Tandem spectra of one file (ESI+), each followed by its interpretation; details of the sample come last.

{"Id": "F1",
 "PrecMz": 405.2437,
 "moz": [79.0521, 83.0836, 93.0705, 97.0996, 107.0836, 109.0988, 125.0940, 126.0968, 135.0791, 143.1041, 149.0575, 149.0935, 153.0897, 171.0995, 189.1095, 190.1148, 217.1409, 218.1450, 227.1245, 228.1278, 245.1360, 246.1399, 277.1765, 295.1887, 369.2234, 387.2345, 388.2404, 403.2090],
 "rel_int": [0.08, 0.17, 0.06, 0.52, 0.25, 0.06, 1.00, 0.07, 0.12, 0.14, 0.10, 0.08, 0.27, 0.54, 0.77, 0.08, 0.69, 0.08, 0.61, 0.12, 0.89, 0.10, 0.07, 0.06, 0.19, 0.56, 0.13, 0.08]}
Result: The ion is C20H37O8+. This scan alone may not settle the call. Much of the strong signal is not assigned to this ion. Retention 4.7 min.

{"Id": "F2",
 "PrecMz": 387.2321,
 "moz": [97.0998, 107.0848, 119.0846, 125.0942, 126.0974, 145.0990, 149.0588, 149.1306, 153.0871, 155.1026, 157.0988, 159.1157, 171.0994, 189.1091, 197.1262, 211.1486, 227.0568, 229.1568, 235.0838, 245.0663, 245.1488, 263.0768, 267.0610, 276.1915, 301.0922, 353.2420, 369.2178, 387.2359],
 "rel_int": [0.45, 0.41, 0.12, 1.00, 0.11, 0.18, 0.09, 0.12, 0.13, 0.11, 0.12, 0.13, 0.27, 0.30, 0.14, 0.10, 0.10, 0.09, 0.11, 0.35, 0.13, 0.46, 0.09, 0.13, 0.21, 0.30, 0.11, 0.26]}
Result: Precursor loses H2S to 353.2420. Small ions: 97.0998 C7H13+. Retention 4.7 min.

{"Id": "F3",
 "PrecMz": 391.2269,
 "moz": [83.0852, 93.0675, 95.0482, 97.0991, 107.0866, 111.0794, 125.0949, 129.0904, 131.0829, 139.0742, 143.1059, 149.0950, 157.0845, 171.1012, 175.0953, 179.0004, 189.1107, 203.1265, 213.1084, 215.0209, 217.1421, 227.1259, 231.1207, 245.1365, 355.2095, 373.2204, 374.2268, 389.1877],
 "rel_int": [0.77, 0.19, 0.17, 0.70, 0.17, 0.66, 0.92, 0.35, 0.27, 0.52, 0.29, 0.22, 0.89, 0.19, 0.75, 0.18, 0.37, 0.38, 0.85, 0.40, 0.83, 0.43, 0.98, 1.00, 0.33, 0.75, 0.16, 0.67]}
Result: Likely Lubiprostone, CCCCC(F)(F)C1(O)CCC2C(CC(=O)C2CCCCCCC(=O)O)O1 or a close isomer (C20H32F2O5, [M+H]+). This scan alone may not settle the call. Retention 4.4 min.
Candidates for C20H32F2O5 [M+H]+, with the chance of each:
  Lubiprostone, CCCCC(F)(F)C1(O)CCC2C(CC(=O)C2CCCCCCC(=O)O)O1 11%
  not listed 89%
Peaks:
  373.2204 = C20H31F2O4+ (H2O lost)
  355.2095 = C20H29F2O3+ (2 H2O lost)
  171.1012 = C9H15O3+
  149.0950 = C10H13O+
  143.1059 = C8H15O2+
  139.0742 = C8H11O2+
  129.0904 = C7H13O2+
  125.0949 = C8H13O+
  111.0794 = C7H11O+
  95.0482 = C6H7O+
  83.0852 = C6H11+

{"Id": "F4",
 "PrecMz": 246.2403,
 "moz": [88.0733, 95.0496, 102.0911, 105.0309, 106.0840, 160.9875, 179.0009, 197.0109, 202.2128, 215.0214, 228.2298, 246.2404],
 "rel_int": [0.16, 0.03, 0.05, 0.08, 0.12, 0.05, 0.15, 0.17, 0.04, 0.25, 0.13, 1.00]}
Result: The ion is C14H32NO2+. Retention 4.6 min.

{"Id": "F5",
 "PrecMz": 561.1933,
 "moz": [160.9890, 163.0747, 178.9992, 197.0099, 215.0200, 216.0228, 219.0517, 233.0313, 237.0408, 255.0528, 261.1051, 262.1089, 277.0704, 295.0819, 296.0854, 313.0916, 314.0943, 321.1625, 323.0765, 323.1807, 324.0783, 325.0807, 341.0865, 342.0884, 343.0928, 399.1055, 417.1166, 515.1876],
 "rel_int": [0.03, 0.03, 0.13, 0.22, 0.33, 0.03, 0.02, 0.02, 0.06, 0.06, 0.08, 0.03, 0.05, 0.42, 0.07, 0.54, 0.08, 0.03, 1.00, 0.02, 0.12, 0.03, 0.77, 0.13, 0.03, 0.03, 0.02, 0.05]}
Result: Ranked ion formulas (unconfirmed): C23H33N2O14+ (score 0.38, explains 98%). Retention 4.6 min.

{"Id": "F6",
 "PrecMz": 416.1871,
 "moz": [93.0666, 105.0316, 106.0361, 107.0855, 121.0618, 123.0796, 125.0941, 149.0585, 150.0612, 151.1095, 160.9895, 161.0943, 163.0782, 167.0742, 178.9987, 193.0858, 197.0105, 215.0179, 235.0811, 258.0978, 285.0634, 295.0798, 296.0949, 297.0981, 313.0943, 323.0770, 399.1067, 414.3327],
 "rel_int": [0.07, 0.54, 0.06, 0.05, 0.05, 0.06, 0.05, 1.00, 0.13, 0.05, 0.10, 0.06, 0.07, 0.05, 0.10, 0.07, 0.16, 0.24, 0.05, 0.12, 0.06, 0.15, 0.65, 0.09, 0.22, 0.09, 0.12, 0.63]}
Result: Tentative composition C19H30NO9+. Retention 4.5 min.
Peaks:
  313.0943 = C14H17O8+
  296.0949 = C10H18NO9+
  285.0634 = C12H13O8+
  258.0978 = C11H16NO6+
  235.0811 = C9H15O7+
  215.0179 = C8H7O7+
  193.0858 = C11H13O3+
  149.0585 = C9H9O2+
  123.0796 = C8H11O+
  107.0855 = C8H11+

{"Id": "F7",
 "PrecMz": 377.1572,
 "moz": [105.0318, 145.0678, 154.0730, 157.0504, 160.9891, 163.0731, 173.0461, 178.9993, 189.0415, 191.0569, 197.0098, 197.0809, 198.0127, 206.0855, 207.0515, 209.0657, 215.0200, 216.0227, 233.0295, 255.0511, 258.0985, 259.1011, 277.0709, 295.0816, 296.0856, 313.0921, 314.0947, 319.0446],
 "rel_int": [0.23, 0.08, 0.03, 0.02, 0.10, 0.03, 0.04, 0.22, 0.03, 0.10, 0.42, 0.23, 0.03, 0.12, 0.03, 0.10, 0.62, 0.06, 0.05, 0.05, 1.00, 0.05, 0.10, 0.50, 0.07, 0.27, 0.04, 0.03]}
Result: Ranked ion formulas (unconfirmed): C15H25N2O9+ (score 0.18, explains 90%); C16H29N2O4S2+ (score 0.13, explains 97%). Retention 4.6 min.

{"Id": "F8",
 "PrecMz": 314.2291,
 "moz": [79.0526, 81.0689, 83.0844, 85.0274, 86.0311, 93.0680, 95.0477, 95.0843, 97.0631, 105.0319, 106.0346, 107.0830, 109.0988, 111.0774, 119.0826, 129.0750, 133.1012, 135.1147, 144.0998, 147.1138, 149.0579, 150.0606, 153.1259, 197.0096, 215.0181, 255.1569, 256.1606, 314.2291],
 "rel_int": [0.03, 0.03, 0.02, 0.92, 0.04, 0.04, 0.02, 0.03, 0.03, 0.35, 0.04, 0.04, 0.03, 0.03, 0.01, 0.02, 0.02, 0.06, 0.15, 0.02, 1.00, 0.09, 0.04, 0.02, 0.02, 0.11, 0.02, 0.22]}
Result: Tentative composition C17H32NO4+. This scan alone may not settle the call. Retention 4.7 min.
Peaks:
  255.1569 = C14H23O4+ (C3H9N lost)
  153.1259 = C10H17O+
  105.0319 = C7H5O+
  85.0274 = C4H5O2+

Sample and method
Organism or sample type: Homo sapiens
Mass spectrometer: maXis
Preparation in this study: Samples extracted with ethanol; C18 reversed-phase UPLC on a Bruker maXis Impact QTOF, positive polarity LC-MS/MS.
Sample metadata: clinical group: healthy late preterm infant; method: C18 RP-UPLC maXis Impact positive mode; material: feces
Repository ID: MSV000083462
